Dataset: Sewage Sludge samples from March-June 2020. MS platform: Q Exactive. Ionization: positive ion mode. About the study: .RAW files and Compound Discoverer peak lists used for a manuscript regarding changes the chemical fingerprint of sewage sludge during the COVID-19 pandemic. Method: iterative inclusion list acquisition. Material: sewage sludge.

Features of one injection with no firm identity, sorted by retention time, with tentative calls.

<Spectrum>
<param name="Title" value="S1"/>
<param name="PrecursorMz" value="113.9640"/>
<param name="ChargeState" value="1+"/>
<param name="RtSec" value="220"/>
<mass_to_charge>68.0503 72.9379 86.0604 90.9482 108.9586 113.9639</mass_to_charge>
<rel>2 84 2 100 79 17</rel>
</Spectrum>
Likely iron adduct ion: FeC2H4NO+.

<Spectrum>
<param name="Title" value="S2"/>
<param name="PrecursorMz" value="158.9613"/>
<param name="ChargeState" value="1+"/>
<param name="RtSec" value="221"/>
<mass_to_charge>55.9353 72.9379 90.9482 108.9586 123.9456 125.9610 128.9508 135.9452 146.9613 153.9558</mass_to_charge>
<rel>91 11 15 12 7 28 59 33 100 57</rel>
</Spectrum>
Reads as inorganic or metal-containing ion.

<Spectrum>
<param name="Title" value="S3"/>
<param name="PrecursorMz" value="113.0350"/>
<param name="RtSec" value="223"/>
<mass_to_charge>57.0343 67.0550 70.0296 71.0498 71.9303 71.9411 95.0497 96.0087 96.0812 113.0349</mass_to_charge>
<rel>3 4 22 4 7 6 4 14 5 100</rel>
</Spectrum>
[M+H]+ of C4H4N2O2, probably Uracil, O=c1cc[nH]c(=O)[nH]1.
Assigned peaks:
  113.0349 precursor
  96.0087 C4H2NO2+ (loss of NH3)
  70.0296 C3H4NO+ (loss of HNCO)
  57.0343 C3H5O+ (loss of CN2O)
Candidates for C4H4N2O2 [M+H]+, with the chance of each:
  Uracil, O=c1cc[nH]c(=O)[nH]1: 0.81
  other: 0.19

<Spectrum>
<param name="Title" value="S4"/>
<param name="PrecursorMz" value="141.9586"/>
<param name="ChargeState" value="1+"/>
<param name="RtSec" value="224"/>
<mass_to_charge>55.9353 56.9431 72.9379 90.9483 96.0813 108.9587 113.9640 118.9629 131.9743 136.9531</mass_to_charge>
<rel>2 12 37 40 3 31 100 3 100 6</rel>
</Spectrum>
Reads as inorganic or metal-containing ion.

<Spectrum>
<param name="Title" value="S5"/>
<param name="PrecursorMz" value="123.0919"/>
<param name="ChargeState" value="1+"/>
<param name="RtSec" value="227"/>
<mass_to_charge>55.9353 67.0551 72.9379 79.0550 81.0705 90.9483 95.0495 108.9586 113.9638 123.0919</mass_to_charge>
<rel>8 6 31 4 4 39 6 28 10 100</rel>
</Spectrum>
Tentative composition C7H11N2+. The call may need more than this one scan.

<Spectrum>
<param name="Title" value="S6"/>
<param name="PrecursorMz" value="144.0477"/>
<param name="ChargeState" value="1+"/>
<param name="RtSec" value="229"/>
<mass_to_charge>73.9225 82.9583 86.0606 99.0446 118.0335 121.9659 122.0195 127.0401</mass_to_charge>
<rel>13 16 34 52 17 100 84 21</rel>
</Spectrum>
Composition C6H10NOS+; not identified further. Some main peaks are unassigned, so the spectrum may be mixed.

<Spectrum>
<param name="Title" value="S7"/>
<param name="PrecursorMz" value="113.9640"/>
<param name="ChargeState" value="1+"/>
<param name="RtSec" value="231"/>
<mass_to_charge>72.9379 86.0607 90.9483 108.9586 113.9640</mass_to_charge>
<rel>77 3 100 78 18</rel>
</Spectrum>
Likely iron adduct ion: FeC2H4NO+.

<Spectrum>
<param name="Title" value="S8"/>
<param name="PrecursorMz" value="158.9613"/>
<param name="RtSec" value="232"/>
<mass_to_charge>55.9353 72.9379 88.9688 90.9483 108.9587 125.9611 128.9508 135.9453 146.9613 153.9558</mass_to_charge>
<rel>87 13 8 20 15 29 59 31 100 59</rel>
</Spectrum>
Reads as inorganic or metal-containing ion.

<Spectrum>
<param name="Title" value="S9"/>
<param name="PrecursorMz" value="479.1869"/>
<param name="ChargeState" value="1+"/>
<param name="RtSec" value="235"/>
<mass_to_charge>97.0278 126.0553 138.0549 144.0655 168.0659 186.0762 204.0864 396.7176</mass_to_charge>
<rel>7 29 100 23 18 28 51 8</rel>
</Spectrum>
[M+H-H2O]+ of C19H32N2O13; probably (NAG)(NAM)-None, CC(=O)NC1C(OC2C(CO)OC(O)C(NC(C)=O)C2OC(C)C(=O)O)OC(CO)C(O)C1O or a near isomer.
Assigned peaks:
  204.0864 C8H14NO5+
  186.0762 C8H12NO4+
  168.0659 C8H10NO3+
  144.0655 C6H10NO3+
  138.0549 C7H8NO2+
  126.0553 C6H8NO2+
  97.0278 C5H5O2+
Candidates, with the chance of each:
  (NAG)(NAM)-None, CC(=O)NC1C(OC2C(CO)OC(O)C(NC(C)=O)C2OC(C)C(=O)O)OC(CO)C(O)C1O as [M+H-H2O]+: 0.48
  (NAG)(anNAM)-None, CC(=O)NC1C(OC2C3COC(O3)C(NC(C)=O)C2OC(C)C(=O)O)OC(CO)C(O)C1O as [M+H]+: 0.07
  beta-MurNAc-(1->4)-GlcpNAc, CC(=O)NC1C(O)OC(CO)C(OC2OC(CO)C(O)C(OC(C)C(=O)O)C2NC(C)=O)C1O as [M+H-H2O]+: 0.07
  CC(=O)NC1C(OC(=O)C(C)OC2C(O)C(CO)OC(O)C2NC(C)=O)OC(CO)C(O)C1O as [M+H-H2O]+: 0.03
  other: 0.35

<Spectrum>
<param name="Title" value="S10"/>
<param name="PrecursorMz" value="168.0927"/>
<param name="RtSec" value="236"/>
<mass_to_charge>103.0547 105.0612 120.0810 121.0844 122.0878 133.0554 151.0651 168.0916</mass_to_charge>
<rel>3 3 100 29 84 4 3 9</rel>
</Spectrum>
Neutral losses: CH2O2 to 122.0878. Formula: undetermined. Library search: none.

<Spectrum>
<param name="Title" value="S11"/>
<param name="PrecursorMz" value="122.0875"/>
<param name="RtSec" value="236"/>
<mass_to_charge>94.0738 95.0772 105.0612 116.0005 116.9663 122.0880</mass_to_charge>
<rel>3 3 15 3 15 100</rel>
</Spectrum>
Neutral losses: NH3 to 105.0612, HCN to 95.0772. Formula: undetermined. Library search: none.

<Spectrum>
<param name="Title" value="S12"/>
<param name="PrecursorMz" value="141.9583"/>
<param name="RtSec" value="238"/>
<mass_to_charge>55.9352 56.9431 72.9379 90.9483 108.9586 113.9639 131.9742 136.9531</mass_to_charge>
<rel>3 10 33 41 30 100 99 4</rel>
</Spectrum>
Reads as inorganic or metal-containing ion.

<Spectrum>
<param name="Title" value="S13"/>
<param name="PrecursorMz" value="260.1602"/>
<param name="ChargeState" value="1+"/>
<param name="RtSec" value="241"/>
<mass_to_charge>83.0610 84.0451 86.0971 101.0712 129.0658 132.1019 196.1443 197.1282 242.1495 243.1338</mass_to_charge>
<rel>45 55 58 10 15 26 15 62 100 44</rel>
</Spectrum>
Ion C11H22N3O4+, likely [M+H]+ of C11H21N3O4; structure open.
Assigned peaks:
  243.1338 C11H19N2O4+ (loss of NH3)
  197.1282 C10H17N2O2+ (loss of CH5NO2)
  196.1443 C10H18N3O+ (loss of CH2O2 + H2O)
  132.1019 C6H14NO2+ (loss of C5H8N2O2)
  129.0658 C5H9N2O2+ (loss of C6H13NO2)
  101.0712 C4H9N2O+ (loss of C7H13NO3)
  86.0971 C5H12N+ (loss of C6H10N2O4)
  84.0451 C4H6NO+ (loss of C7H16N2O3)
  83.0610 C4H7N2+ (loss of C7H15NO4)
Candidates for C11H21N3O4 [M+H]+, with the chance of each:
  Gln-Ile, CCC(C)C(NC(=O)C(N)CCC(N)=O)C(=O)O: 0.10
  Gln-Leu, CC(C)CC(NC(=O)C(N)CCC(N)=O)C(=O)O: 0.06
  other: 0.84

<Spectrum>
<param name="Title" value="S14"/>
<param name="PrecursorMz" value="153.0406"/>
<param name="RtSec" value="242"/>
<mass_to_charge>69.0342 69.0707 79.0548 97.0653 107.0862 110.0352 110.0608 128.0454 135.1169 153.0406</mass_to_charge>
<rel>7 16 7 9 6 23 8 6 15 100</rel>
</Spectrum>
Ion C5H5N4O2+, likely [M+H]+ of C5H4N4O2; structure open.

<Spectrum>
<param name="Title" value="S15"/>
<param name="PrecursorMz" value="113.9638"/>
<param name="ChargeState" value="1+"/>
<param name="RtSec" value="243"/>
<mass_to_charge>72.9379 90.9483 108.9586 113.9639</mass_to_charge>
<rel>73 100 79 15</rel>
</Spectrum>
Likely iron adduct ion: FeC2H4NO+.

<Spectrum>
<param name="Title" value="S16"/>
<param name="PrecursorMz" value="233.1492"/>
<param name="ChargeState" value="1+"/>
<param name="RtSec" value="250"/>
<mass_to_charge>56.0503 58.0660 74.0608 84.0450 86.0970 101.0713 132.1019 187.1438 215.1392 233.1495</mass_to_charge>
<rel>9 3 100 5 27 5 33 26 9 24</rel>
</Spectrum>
Ion C10H21N2O4+, likely [M+H]+ of C10H20N2O4; structure open.
Assigned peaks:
  233.1495 precursor
  215.1392 C10H19N2O3+ (loss of H2O)
  187.1438 C9H19N2O2+ (loss of CH2O2)
  132.1019 C6H14NO2+ (loss of C4H7NO2)
  101.0713 C4H9N2O+ (loss of C6H12O3)
  86.0970 C5H12N+ (loss of C5H9NO4)
  84.0450 C4H6NO+ (loss of C6H15NO3)
  74.0608 C3H8NO+ (loss of C7H13NO3)
  56.0503 C3H6N+ (loss of C7H15NO4)
Candidates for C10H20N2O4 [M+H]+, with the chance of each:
  Threonylleucine, CC(C)CC(NC(=O)C(N)C(C)O)C(=O)O: 0.30
  Thr-Ile, CCC(C)C(NC(=O)C(N)C(C)O)C(=O)O: 0.10
  other: 0.60

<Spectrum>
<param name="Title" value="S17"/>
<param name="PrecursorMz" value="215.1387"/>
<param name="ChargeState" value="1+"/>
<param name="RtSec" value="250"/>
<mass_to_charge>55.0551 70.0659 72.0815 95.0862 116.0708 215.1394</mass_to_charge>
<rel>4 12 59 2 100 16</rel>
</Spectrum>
[M+H]+ of C10H18N2O3; probably Valylproline, CC(C)C(N)C(=O)N1CCCC1C(=O)O or a near isomer. Class: Carboxylic acids and derivatives.
Assigned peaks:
  215.1394 precursor
  116.0708 C5H10NO2+ (loss of C5H9NO)
  72.0815 C4H10N+ (loss of C6H9NO3)
  70.0659 C4H8N+ (loss of C6H11NO3)
  55.0551 C4H7+ (loss of C6H12N2O3)
Candidates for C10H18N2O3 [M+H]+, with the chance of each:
  Valylproline, CC(C)C(N)C(=O)N1CCCC1C(=O)O: 0.77
  other: 0.23

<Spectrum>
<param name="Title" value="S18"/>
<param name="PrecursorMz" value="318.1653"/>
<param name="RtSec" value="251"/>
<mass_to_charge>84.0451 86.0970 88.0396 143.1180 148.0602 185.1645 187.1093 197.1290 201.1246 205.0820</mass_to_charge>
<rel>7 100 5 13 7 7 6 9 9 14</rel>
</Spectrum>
Tentatively Ile-Asp-Ala, CCC(C)C(N)C(=O)NC(CC(=O)O)C(=O)NC(C)C(=O)O or a related isomer (C13H23N3O6, [M+H]+). Class: Polypeptides.
Assigned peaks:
  205.0820 C7H13N2O5+ (loss of C6H11NO)
  201.1246 C9H17N2O3+ (loss of C4H7NO3)
  197.1290 C10H17N2O2+ (loss of C3H7NO4)
  185.1645 C10H21N2O+ (loss of C3H3NO5)
  148.0602 C5H10NO4+ (loss of C8H14N2O2)
  143.1180 C7H15N2O+ (loss of C6H9NO5)
  88.0396 C3H6NO2+
  86.0970 C5H12N+
  84.0451 C4H6NO+
Candidates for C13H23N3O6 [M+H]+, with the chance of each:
  Ile-Asp-Ala, CCC(C)C(N)C(=O)NC(CC(=O)O)C(=O)NC(C)C(=O)O: 0.43
  Leu-Asp-Ala, CC(C)CC(N)C(=O)NC(CC(=O)O)C(=O)NC(C)C(=O)O: 0.09
  other: 0.48

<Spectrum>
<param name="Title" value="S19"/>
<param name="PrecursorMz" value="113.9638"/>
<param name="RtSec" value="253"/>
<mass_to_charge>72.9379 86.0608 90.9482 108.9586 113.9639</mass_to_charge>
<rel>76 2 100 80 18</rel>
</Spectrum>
Likely iron adduct ion: FeC2H4NO+.

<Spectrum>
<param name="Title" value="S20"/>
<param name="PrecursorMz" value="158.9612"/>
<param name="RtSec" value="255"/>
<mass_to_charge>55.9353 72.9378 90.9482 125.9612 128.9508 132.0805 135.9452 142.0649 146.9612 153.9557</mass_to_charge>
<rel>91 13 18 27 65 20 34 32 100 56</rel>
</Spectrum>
Reads as inorganic or metal-containing ion.

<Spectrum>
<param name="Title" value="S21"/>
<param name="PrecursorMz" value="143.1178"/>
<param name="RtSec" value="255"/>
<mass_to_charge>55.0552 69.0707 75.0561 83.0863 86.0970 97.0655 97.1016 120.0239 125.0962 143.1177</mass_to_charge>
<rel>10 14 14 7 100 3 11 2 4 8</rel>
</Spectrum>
Ion C7H15N2O+, likely [M+H]+ of C7H14N2O; structure open.
Assigned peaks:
  143.1177 precursor
  86.0970 C5H12N+ (loss of C2H3NO)
  83.0863 C6H11+ (loss of CH4N2O)
  75.0561 C2H7N2O+ (loss of C5H8)
  69.0707 C5H9+ (loss of C2H6N2O)
  55.0552 C4H7+ (loss of C3H8N2O)

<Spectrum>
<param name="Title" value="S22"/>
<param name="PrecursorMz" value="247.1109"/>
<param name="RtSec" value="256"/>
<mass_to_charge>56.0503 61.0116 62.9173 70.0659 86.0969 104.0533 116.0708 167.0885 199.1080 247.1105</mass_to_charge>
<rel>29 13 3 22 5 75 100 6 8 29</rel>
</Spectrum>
[M+H]+ of C10H18N2O3S; probably Methionylproline, CSCCC(N)C(=O)N1CCCC1C(=O)O or a near isomer. Class: Carboxylic acids and derivatives.
Assigned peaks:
  247.1105 precursor
  199.1080 C9H15N2O3+ (loss of CH4S)
  116.0708 C5H10NO2+ (loss of C5H9NOS)
  104.0533 C4H10NS+ (loss of C6H9NO3)
  86.0969 C5H12N+ (loss of C5H7NO3S)
  70.0659 C4H8N+ (loss of C6H11NO3S)
  61.0116 C2H5S+ (loss of C8H14N2O3)
  56.0503 C3H6N+ (loss of C7H13NO3S)
Candidates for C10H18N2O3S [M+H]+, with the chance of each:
  Methionylproline, CSCCC(N)C(=O)N1CCCC1C(=O)O: 0.76
  other: 0.24

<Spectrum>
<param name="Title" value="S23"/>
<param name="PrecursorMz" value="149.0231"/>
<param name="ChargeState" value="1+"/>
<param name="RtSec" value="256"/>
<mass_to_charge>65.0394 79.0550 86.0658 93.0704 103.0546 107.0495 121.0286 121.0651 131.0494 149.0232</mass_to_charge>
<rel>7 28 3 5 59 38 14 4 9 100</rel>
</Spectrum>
Composition C8H5O3+; not identified further. Some main peaks are unassigned, so the spectrum may be mixed.

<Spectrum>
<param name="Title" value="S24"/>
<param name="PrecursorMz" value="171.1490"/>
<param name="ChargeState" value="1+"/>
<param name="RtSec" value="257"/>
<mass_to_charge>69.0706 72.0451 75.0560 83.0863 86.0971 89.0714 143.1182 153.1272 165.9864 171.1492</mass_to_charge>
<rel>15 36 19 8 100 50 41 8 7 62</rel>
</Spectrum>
Ion C9H19N2O+, likely [M+H]+ of C9H18N2O; structure open.
Assigned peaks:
  171.1492 precursor
  143.1182 C7H15N2O+ (loss of C2H4)
  89.0714 C3H9N2O+ (loss of C6H10)
  86.0971 C5H12N+ (loss of C4H7NO)
  83.0863 C6H11+ (loss of C3H8N2O)
  75.0560 C2H7N2O+ (loss of C7H12)
  72.0451 C3H6NO+ (loss of C6H13N)
  69.0706 C5H9+ (loss of C4H10N2O)

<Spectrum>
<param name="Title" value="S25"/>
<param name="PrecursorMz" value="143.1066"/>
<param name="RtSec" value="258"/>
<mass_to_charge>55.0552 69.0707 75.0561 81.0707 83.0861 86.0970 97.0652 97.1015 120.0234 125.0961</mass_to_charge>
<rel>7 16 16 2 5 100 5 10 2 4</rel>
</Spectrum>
Neutral losses: CH2O2 to 97.1015. Small ions: 97.1015 C7H13+, 86.0970 C5H12N+, 83.0861 C6H11+. Possible markers: 86.0970 (leucine or isoleucine immonium). Formula: undetermined. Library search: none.

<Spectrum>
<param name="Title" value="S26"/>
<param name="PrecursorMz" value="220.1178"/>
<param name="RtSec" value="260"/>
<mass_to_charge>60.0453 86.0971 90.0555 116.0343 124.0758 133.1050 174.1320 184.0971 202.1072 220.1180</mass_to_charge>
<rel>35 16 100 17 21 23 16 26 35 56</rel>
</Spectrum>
[M+H]+ of C9H17NO5, probably pantothenic acid, CC(C)(CO)C(O)C(=O)NCCC(=O)O.
Assigned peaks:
  220.1180 precursor
  202.1072 C9H16NO4+ (loss of H2O)
  184.0971 C9H14NO3+ (loss of 2 H2O)
  124.0758 C7H10NO+ (loss of C2H8O4)
  116.0343 C4H6NO3+ (loss of C5H12O2)
  90.0555 C3H8NO2+ (loss of C6H10O3)
  86.0971 C5H12N+ (loss of C4H6O5)
  60.0453 C2H6NO+ (loss of C7H12O4)
Candidates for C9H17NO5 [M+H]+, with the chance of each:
  pantothenic acid, CC(C)(CO)C(O)C(=O)NCCC(=O)O: 0.85
  other: 0.15

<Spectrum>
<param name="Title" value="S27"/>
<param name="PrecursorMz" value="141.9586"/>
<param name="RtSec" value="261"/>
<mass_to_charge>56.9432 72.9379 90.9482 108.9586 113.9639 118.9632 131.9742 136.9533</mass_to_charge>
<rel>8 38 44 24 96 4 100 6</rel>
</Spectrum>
Reads as inorganic or metal-containing ion.

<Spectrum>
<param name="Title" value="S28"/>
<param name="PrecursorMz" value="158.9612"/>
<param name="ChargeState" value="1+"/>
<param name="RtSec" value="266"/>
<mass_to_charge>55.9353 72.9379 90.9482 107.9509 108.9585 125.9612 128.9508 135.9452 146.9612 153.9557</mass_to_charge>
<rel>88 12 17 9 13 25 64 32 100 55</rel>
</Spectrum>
Reads as inorganic or metal-containing ion.

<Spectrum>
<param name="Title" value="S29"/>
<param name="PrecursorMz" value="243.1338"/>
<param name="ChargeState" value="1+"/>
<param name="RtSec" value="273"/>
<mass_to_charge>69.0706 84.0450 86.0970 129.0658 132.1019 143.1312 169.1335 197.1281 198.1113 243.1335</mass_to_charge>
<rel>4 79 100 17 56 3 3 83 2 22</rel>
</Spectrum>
Ion C11H19N2O4+, likely [M+H]+ of C11H18N2O4; structure open.
Assigned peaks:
  243.1335 precursor
  197.1281 C10H17N2O2+ (loss of CH2O2)
  132.1019 C6H14NO2+ (loss of C5H5NO2)
  129.0658 C5H9N2O2+ (loss of C6H10O2)
  86.0970 C5H12N+ (loss of C6H7NO4)
  84.0450 C4H6NO+ (loss of C7H13NO3)
  69.0706 C5H9+ (loss of C6H10N2O4)
Candidates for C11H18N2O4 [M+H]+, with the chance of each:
  3-(5-butan-2-yl-3,6-dioxopiperazin-2-yl)propanoic acid, CCC(C)C1NC(=O)C(CCC(=O)O)NC1=O: 0.05
  PyroglutamylIsoleucine, CCC(C)C(NC(=O)C1CCC(=O)N1)C(=O)O: 0.05
  Pyroglutamylleucine, CC(C)CC(NC(=O)C1CCC(=O)N1)C(=O)O: 0.05
  other: 0.85

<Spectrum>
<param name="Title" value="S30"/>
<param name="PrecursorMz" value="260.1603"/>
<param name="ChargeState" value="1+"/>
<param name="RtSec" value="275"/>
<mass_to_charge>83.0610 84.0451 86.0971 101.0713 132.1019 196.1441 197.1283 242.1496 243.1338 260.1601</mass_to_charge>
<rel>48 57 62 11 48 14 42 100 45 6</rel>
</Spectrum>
Ion C11H22N3O4+, likely [M+H]+ of C11H21N3O4; structure open.
Assigned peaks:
  260.1601 precursor
  243.1338 C11H19N2O4+ (loss of NH3)
  197.1283 C10H17N2O2+ (loss of CH5NO2)
  196.1441 C10H18N3O+ (loss of CH2O2 + H2O)
  132.1019 C6H14NO2+ (loss of C5H8N2O2)
  101.0713 C4H9N2O+ (loss of C7H13NO3)
  86.0971 C5H12N+ (loss of C6H10N2O4)
  84.0451 C4H6NO+ (loss of C7H16N2O3)
  83.0610 C4H7N2+ (loss of C7H15NO4)
Candidates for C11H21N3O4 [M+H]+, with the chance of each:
  Gln-Ile, CCC(C)C(NC(=O)C(N)CCC(N)=O)C(=O)O: 0.13
  Gln-Leu, CC(C)CC(NC(=O)C(N)CCC(N)=O)C(=O)O: 0.04
  other: 0.83

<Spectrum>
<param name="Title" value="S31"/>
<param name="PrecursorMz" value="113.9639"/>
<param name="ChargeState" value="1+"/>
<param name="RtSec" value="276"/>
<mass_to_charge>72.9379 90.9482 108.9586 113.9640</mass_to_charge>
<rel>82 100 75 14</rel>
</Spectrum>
Likely iron adduct ion: FeC2H4NO+.

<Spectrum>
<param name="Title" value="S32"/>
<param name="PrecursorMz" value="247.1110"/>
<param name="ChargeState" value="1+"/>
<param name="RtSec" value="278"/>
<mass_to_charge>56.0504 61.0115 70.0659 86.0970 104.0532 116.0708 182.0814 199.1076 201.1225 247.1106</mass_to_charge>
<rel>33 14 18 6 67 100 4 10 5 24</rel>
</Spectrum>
[M+H]+ of C10H18N2O3S; probably Methionylproline, CSCCC(N)C(=O)N1CCCC1C(=O)O or a near isomer. Class: Carboxylic acids and derivatives.
Assigned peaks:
  247.1106 precursor
  199.1076 C9H15N2O3+ (loss of CH4S)
  116.0708 C5H10NO2+ (loss of C5H9NOS)
  104.0532 C4H10NS+ (loss of C6H9NO3)
  86.0970 C5H12N+ (loss of C5H7NO3S)
  70.0659 C4H8N+ (loss of C6H11NO3S)
  61.0115 C2H5S+ (loss of C8H14N2O3)
  56.0504 C3H6N+ (loss of C7H13NO3S)
Candidates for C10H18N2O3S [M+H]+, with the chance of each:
  Methionylproline, CSCCC(N)C(=O)N1CCCC1C(=O)O: 0.76
  other: 0.24

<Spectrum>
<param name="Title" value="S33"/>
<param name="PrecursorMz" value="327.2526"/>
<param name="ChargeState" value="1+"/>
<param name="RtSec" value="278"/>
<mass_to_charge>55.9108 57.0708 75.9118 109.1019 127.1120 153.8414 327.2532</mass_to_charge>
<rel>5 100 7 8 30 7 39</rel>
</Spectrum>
Tentative composition C19H35O4+.
Assigned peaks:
  327.2532 precursor
  127.1120 C8H15O+
  109.1019 C8H13+
  57.0708 C4H9+

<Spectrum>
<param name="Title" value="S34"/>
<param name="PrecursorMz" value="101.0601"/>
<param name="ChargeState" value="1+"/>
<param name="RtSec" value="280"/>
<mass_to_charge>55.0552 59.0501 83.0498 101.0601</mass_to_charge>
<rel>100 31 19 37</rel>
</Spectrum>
Neutral losses: H2O to 83.0498, C2H2O to 59.0501, CH2O2 to 55.0552. Small ions: 83.0498 C5H7O+. Formula: undetermined. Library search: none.
